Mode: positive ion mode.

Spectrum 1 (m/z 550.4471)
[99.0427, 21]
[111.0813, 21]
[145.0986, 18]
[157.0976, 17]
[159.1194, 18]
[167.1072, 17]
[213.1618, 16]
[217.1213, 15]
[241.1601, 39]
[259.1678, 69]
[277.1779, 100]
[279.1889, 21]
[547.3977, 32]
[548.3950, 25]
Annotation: Best ion formula, uncertain: C33H60NO5+. Observed at 532 s.
Assigned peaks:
- 277.1779 C17H25O3+
- 259.1678 C17H23O2+
- 241.1601 C17H21O+
- 217.1213 C14H17O2+
- 213.1618 C16H21+
- 167.1072 C10H15O2+
- 111.0813 C7H11O+
- 99.0427 C5H7O2+

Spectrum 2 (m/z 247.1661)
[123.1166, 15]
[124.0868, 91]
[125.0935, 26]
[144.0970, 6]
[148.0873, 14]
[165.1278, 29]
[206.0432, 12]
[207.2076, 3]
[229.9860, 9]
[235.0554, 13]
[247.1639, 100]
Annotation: Ion formula C12H19N6+; adduct and structure open. A better scan would help confirm this. Observed at 524 s.
Assigned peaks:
- 247.1639 precursor
- 148.0873 C8H10N3+
- 124.0868 C6H10N3+

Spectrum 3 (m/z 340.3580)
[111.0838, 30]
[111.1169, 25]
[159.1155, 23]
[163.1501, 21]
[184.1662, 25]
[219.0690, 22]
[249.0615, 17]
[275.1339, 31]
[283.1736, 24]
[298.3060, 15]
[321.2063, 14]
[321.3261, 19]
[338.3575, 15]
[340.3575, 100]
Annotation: Best ion formula, uncertain: C22H46NO+. A better scan would help confirm this. Observed at 522 s.

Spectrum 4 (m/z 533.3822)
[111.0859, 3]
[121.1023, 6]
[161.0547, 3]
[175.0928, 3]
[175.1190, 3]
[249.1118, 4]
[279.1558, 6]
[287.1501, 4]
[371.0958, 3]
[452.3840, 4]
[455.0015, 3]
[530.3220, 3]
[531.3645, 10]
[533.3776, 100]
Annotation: Small ions: 121.1023 C9H13+. Observed at 515 s.

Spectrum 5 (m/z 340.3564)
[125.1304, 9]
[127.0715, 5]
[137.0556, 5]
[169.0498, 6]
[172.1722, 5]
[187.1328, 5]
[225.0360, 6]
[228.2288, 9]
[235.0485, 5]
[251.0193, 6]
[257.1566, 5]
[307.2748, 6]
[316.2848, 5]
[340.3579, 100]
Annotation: Best ion formula, uncertain: C22H46NO+. A better scan would help confirm this. Observed at 537 s.

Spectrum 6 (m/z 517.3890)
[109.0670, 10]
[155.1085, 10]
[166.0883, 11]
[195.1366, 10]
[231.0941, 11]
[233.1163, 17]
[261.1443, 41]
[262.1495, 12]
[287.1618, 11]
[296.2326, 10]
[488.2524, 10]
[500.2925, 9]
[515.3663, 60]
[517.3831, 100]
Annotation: Best ion formula, uncertain: C30H54NaO5+. A better scan would help confirm this. Observed at 529 s.

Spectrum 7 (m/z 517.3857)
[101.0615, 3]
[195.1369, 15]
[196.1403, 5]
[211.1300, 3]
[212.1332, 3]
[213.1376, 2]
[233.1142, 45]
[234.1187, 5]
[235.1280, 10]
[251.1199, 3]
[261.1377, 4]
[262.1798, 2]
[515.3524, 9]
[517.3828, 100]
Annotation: Likely formula C30H54O5 ([M+Na]+, ion C30H54NaO5+). A better scan would help confirm this. Observed at 531 s.
Assigned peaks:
- 517.3828 precursor
- 233.1142 C12H18NaO3+
- 211.1300 C10H20NaO3+
- 195.1369 C12H19O2+

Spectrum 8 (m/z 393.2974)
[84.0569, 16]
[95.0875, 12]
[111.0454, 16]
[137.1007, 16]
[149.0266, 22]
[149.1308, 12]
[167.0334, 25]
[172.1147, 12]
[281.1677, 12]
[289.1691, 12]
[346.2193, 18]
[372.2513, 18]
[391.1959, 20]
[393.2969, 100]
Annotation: Best ion formula, uncertain: C24H41O4+. A better scan would help confirm this. Much of the strong signal is not assigned to this ion. Observed at 512 s.

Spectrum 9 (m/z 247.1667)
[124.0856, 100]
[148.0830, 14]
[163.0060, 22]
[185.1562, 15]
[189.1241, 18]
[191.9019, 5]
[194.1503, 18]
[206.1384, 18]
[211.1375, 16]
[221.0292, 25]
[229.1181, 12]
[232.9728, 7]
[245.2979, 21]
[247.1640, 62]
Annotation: Ion formula C12H19N6+; adduct and structure open. A better scan would help confirm this. Observed at 523 s.

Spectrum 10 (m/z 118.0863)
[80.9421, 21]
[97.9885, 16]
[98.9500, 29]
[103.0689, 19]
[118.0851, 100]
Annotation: Best ion formula, uncertain: C5H12NO2+. Observed at 521 s.

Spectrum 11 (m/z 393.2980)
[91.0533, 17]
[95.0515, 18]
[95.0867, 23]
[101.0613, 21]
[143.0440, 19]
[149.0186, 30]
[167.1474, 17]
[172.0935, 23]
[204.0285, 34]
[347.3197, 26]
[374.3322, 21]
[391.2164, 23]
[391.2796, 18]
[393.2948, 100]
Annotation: Small ions: 143.0440 C5H7N2O3+, 95.0867 C7H11+. Observed at 515 s.

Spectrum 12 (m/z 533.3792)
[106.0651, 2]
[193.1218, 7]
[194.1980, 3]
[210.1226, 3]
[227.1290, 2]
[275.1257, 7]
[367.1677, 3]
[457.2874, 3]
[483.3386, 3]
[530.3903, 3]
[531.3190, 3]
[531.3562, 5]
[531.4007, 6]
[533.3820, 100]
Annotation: Small ions: 106.0651 C7H8N+. Observed at 520 s.

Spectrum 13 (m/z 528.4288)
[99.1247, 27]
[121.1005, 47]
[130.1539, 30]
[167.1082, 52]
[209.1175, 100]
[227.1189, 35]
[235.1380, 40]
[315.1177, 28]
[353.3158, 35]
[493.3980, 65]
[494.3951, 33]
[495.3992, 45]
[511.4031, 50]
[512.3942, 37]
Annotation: Neutral losses: NH3 to 511.4031. Observed at 517 s.

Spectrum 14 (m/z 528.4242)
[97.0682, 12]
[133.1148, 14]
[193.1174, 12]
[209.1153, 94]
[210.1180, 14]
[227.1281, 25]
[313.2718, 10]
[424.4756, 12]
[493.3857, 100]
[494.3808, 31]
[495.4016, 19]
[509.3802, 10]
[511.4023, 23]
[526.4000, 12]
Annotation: Neutral losses: H2O + NH3 to 493.3857. Tentative formulas, best first: C30H58NO6+ (54% of fragment height). Under C30H58NO6+: fragment formulas: 511.4023 C30H55O6+, 494.3808 C29H52NO5+, 493.3857 C30H53O5+, 313.2718 C19H37O3+, 227.1281 C12H19O4+, 209.1153 C12H17O3+. Observed at 519 s.

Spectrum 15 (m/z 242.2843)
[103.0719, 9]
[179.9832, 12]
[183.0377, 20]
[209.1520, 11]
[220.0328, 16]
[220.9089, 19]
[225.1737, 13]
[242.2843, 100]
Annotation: Best ion formula, uncertain: C16H36N+. Observed at 520 s.

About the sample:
Mass spectrometer: maXis
Study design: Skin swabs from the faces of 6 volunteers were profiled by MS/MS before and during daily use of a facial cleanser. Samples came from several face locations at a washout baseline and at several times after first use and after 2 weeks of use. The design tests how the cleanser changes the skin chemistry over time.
Sample metadata: run type: blank
Study: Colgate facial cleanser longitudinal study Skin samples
